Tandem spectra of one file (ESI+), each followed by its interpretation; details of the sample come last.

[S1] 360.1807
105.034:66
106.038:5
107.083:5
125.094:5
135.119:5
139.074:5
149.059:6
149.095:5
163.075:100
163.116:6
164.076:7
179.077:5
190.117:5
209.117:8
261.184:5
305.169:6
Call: [M+NH4]+ of C20H22O5; best candidate, uncertain: Di(propylene glycol) dibenzoate, CC(COCC(C)OC(=O)c1ccccc1)OC(=O)c1ccccc1. Estimated probability 0.61. tR 4.4 min.
Peak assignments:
  261.184 C17H25O2+ (C3HNO3 lost)
  209.117 C12H17O3+ (C8H9NO2 lost)
  163.075 C10H11O2+ (C10H15NO3 lost)
  149.095 C10H13O+
  149.059 C9H9O2+
  139.074 C8H11O2+
  135.119 C10H15+
  105.034 C7H5O+
Candidates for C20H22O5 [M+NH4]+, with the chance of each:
  Di(propylene glycol) dibenzoate, CC(COCC(C)OC(=O)c1ccccc1)OC(=O)c1ccccc1, p=0.61
  2-(2-benzoyloxypropoxy)propyl benzoate, CC(COC(=O)c1ccccc1)OCC(C)OC(=O)c1ccccc1, p=0.14
  2-(1-benzoyloxypropan-2-yloxy)propyl benzoate, CC(COC(=O)c1ccccc1)OC(C)COC(=O)c1ccccc1, p=0.06
  3-(3-benzoyloxypropoxy)propyl benzoate, O=C(OCCCOCCCOC(=O)c1ccccc1)c1ccccc1, p=0.04
  not listed, p=0.15

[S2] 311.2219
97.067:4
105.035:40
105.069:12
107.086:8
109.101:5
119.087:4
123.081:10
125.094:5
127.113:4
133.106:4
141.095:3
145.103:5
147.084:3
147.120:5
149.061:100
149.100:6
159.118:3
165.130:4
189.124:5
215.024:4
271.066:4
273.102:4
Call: C18H31O4+; most likely C18H30O4 as [M+H]+. No structure assigned. Estimated probability 0.74. tR 4.4 min.
Peak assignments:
  165.130 C11H17O+ (C7H14O3 lost)
  149.061 C9H9O2+ (C9H22O2 lost)
  145.103 C11H13+ (C7H18O4 lost)
  123.081 C8H11O+ (C10H20O3 lost)
  109.101 C8H13+
  107.086 C8H11+
  105.069 C8H9+
  105.035 C7H5O+
  97.067 C6H9O+

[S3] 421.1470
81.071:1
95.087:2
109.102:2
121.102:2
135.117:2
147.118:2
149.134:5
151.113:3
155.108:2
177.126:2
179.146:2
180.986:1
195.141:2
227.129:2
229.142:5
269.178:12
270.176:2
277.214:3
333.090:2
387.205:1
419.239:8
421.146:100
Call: Tentative composition C19H26NaO9+. This scan alone may not settle the call. Estimated probability 0.72. tR 4.5 min.
Peak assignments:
  421.146 C19H26NaO9+ (precursor)
  269.178 C15H25O4+ (C4HNaO5 lost)
  227.129 C12H19O4+ (C7H7NaO5 lost)
  195.141 C12H19O2+
  155.108 C9H15O2+
  151.113 C10H15O+
  149.134 C11H17+
  147.118 C11H15+
  135.117 C10H15+
  121.102 C9H13+
  109.102 C8H13+
  95.087 C7H11+
  81.071 C6H9+

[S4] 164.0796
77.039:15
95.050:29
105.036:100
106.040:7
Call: The ion is C10H11O2+. The selected precursor is its M+1 isotope peak. tR 4.5 min.

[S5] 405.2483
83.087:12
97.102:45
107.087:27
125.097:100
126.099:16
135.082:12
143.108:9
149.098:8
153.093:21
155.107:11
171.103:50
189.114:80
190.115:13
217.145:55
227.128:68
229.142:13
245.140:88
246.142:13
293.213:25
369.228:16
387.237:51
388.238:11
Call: Tentative composition C20H37O8+. tR 4.7 min.
Peak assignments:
  387.237 C20H35O7+ (H2O lost)
  369.228 C20H33O6+ (2 H2O lost)
  293.213 C18H29O3+ (C2H8O5 lost)
  245.140 C12H21O5+ (C8H16O3 lost)
  229.142 C12H21O4+ (C8H16O4 lost)
  227.128 C12H19O4+ (C8H18O4 lost)
  217.145 C11H21O4+ (C9H16O4 lost)
  189.114 C9H17O4+
  171.103 C9H15O3+
  155.107 C9H15O2+
  153.093 C9H13O2+
  149.098 C10H13O+
  143.108 C8H15O2+
  135.082 C9H11O+
  125.097 C8H13O+
  107.087 C8H11+
  97.102 C7H13+
  83.087 C6H11+

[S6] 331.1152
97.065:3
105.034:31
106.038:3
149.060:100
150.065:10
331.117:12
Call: C16H20NaO6+; most likely C16H20O6 as [M+Na]+. No structure assigned. Estimated probability 0.83. tR 4.8 min.
Peak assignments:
  331.117 C16H20NaO6+ (precursor)
  149.060 C9H9O2+ (C7H11NaO4 lost)
  105.034 C7H5O+
Candidates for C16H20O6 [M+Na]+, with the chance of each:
  2-[2-(2-prop-2-enoyloxyethoxy)ethoxy]ethyl benzoate, C=CC(=O)OCCOCCOCCOC(=O)c1ccccc1, p=0.09
  CCOC(=O)CC1(C2(c3ccccc3)OCCO2)OCCO1, p=0.08
  not listed, p=0.83

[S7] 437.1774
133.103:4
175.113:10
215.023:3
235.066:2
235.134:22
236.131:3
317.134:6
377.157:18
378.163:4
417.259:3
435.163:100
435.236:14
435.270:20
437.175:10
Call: C20H30NaO9+; most likely C20H30O9 as [M+Na]+. No structure assigned. tR 4.8 min.

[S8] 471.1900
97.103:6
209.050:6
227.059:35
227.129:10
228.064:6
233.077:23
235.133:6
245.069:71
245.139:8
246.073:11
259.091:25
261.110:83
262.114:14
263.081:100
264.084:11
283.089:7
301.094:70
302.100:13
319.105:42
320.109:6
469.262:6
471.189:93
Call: Low-mass fragments fit 97.103 C7H13+. Formula candidates: C21H32N2O8P+, score 0.22; C23H27N4O7+, score 0.12; C20H31N4O7S+, score 0.11. tR 4.9 min.

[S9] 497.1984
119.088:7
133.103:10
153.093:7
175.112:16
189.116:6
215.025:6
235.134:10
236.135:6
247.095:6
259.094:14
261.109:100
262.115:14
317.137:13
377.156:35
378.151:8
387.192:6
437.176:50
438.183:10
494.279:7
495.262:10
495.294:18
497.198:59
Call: Reads as metal adduct ion. Estimated probability 0.51. tR 4.9 min.

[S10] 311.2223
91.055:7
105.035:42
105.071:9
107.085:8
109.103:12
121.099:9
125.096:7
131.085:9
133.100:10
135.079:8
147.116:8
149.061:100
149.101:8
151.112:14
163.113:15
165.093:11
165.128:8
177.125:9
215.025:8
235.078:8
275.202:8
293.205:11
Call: The ion is C18H31O4+. This scan alone may not settle the call. Estimated probability 0.97. tR 4.9 min.
Peak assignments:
  275.202 C18H27O2+ (2 H2O lost)
  165.128 C11H17O+ (C7H14O3 lost)
  165.093 C10H13O2+ (C8H18O2 lost)
  163.113 C11H15O+ (C7H16O3 lost)
  151.112 C10H15O+ (C8H16O3 lost)
  149.061 C9H9O2+ (C9H22O2 lost)
  147.116 C11H15+ (C7H16O4 lost)
  135.079 C9H11O+ (C9H20O3 lost)
  133.100 C10H13+ (C8H18O4 lost)
  131.085 C10H11+ (C8H20O4 lost)
  125.096 C8H13O+ (C10H18O3 lost)
  109.103 C8H13+
  107.085 C8H11+
  105.071 C8H9+
  105.035 C7H5O+
  91.055 C7H7+

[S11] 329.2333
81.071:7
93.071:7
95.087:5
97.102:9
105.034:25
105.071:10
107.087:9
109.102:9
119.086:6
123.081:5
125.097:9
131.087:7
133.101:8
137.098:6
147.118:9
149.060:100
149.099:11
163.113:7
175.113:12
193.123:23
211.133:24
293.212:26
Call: Tentatively the lipid FA 18:2;O3 (C18H32O5, [M+H]+). Estimated probability 0.57. tR 5.0 min.
Peak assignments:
  293.212 C18H29O3+ (2 H2O lost)
  211.133 C12H19O3+ (C6H14O2 lost)
  175.113 C12H15O+ (C6H18O4 lost)
  163.113 C11H15O+ (C7H18O4 lost)
  149.060 C9H9O2+ (C9H24O3 lost)
  147.118 C11H15+ (C7H18O5 lost)
  133.101 C10H13+ (C8H20O5 lost)
  131.087 C10H11+ (C8H22O5 lost)
  125.097 C8H13O+
  123.081 C8H11O+
  119.086 C9H11+
  109.102 C8H13+
  107.087 C8H11+
  105.071 C8H9+
  105.034 C7H5O+
  97.102 C7H13+
  95.087 C7H11+
  93.071 C7H9+
  81.071 C6H9+

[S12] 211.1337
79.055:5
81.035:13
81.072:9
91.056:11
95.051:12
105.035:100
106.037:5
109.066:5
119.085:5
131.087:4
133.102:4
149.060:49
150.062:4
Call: C12H19O3+; most likely C12H18O3 as [M+H]+. No structure assigned. Estimated probability 0.84. tR 5.0 min.
Peak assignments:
  149.060 C9H9O2+ (C3H10O lost)
  133.102 C10H13+ (C2H6O3 lost)
  131.087 C10H11+ (C2H8O3 lost)
  119.085 C9H11+ (C3H8O3 lost)
  109.066 C7H9O+ (C5H10O2 lost)
  105.035 C7H5O+ (C5H14O2 lost)
  95.051 C6H7O+ (C6H12O2 lost)
  81.072 C6H9+ (C6H10O3 lost)
  81.035 C5H5O+ (C7H14O2 lost)
  79.055 C6H7+ (C6H12O3 lost)

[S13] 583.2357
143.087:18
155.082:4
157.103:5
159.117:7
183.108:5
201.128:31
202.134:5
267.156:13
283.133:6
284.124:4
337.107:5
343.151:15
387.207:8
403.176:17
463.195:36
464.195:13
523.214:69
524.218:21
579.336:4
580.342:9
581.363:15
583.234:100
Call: Tentative composition C26H40NaO13+. Estimated probability 0.58. tR 5.0 min.
Peak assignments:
  583.234 C26H40NaO13+ (precursor)
  523.214 C24H36NaO11+ (C2H4O2 lost)
  403.176 C20H28NaO7+ (C6H12O6 lost)
  387.207 C19H31O8+ (C7H9NaO5 lost)
  343.151 C18H24NaO5+
  337.107 C11H22NaO10+
  267.156 C13H24NaO4+
  201.128 C14H17O+
  159.117 C12H15+
  157.103 C12H13+
  143.087 C11H11+

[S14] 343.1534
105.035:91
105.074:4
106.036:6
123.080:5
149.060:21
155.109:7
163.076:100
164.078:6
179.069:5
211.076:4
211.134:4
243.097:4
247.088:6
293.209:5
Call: [M+H]+ of C20H22O5; best candidate, uncertain: Di(propylene glycol) dibenzoate, CC(COCC(C)OC(=O)c1ccccc1)OC(=O)c1ccccc1. Class: Benzene and substituted derivatives. Estimated probability 0.59. tR 5.0 min.
Peak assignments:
  211.134 C12H19O3+ (C8H4O2 lost)
  211.076 C14H11O2+ (C6H12O3 lost)
  179.069 C10H11O3+ (C10H12O2 lost)
  163.076 C10H11O2+ (C10H12O3 lost)
  155.109 C9H15O2+ (C11H8O3 lost)
  149.060 C9H9O2+ (C11H14O3 lost)
  123.080 C8H11O+
  105.035 C7H5O+
Candidates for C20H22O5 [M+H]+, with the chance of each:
  Di(propylene glycol) dibenzoate, CC(COCC(C)OC(=O)c1ccccc1)OC(=O)c1ccccc1, p=0.59
  2-(2-benzoyloxypropoxy)propyl benzoate, CC(COC(=O)c1ccccc1)OCC(C)OC(=O)c1ccccc1, p=0.11
  3-(3-benzoyloxypropoxy)propyl benzoate, O=C(OCCCOCCCOC(=O)c1ccccc1)c1ccccc1, p=0.10
  2-(1-benzoyloxypropan-2-yloxy)propyl benzoate, CC(COC(=O)c1ccccc1)OC(C)COC(=O)c1ccccc1, p=0.09
  not listed, p=0.11

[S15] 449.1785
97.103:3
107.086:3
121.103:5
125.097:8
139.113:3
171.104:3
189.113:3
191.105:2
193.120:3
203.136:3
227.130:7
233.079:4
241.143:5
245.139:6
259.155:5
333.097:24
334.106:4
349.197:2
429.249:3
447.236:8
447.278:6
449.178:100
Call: Tentative composition C21H30NaO9+. This scan alone may not settle the call. Estimated probability 0.87. tR 5.0 min.
Peak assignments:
  449.178 C21H30NaO9+ (precursor)
  349.197 C18H30NaO5+ (C3O4 lost)
  333.097 C15H18NaO7+ (C6H12O2 lost)
  259.155 C13H23O5+ (C8H7NaO4 lost)
  227.130 C12H19O4+
  193.120 C10H18NaO2+
  189.113 C9H17O4+
  171.104 C9H15O3+
  139.113 C9H15O+
  125.097 C8H13O+
  121.103 C9H13+
  107.086 C8H11+
  97.103 C7H13+

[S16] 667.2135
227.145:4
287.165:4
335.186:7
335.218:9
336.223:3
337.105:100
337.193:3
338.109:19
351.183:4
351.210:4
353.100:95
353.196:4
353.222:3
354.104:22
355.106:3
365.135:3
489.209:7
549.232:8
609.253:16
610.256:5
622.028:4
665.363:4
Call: Formula candidates: C36H36NaO11+, score 0.08. tR 5.2 min.

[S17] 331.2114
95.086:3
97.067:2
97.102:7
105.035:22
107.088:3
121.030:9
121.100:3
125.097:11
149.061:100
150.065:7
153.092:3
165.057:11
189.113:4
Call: Tentative composition C13H27N6O4+. The call may need more than this one scan. Estimated probability 0.56. tR 5.3 min.
Peak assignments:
  165.057 C9H9O3+ (C4H18N6O lost)
  149.061 C9H9O2+ (C4H18N6O2 lost)
  125.097 C8H13O+
  121.030 C7H5O2+
  105.035 C7H5O+
  97.102 C7H13+

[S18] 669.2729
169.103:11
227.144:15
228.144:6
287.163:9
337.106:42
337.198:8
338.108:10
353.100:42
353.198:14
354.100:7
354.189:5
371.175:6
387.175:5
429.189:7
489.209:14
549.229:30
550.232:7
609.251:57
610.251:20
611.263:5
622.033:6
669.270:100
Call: Tentative composition C30H46NaO15+. Estimated probability 0.69. tR 5.3 min.
Peak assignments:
  669.270 C30H46NaO15+ (precursor)
  611.263 C28H44NaO13+ (C2H2O2 lost)
  609.251 C28H42NaO13+ (C2H4O2 lost)
  489.209 C24H34NaO9+ (C6H12O6 lost)
  429.189 C22H30NaO7+
  387.175 C20H28NaO6+
  371.175 C18H27O8+
  227.144 C16H19O+
  169.103 C13H13+

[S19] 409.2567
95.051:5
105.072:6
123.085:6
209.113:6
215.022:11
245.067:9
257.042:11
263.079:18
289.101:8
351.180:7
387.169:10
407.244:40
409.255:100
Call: Tentative composition C23H37O6+. This scan alone may not settle the call. tR 5.3 min.

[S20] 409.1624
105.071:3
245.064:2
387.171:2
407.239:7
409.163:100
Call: Tentative composition C22H26NaO6+. This scan alone may not settle the call. tR 5.3 min.

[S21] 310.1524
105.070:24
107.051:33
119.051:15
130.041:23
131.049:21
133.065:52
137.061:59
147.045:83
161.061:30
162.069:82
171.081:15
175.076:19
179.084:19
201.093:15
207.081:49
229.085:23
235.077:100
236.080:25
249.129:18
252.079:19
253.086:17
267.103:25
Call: Probably not a sample metabolite as such: calcium adduct ion, CaC12H30O4S+. Estimated probability 0.56. tR 5.3 min.

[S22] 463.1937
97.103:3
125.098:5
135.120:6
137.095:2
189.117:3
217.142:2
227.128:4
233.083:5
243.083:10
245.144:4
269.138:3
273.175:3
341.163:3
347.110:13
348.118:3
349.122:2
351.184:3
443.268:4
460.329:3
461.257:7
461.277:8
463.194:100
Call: C22H32NaO9+; most likely C22H32O9 as [M+Na]+. No structure assigned. This scan alone may not settle the call. Estimated probability 0.83. tR 5.4 min.
Peak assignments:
  463.194 C22H32NaO9+ (precursor)
  351.184 C19H27O6+ (C3H5NaO3 lost)
  349.122 C16H22NaO7+ (C6H10O2 lost)
  347.110 C16H20NaO7+ (C6H12O2 lost)
  341.163 C17H25O7+ (C5H7NaO2 lost)
  233.083 C13H13O4+
  217.142 C11H21O4+
  125.098 C8H13O+
  97.103 C7H13+

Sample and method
Sample origin: Homo sapiens
MS platform: maXis
Preparation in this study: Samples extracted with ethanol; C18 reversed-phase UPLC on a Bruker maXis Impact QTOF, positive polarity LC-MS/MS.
Clinical group: healthy late preterm infant
Material: skin swab
Method: C18 RP-UPLC maXis Impact positive mode
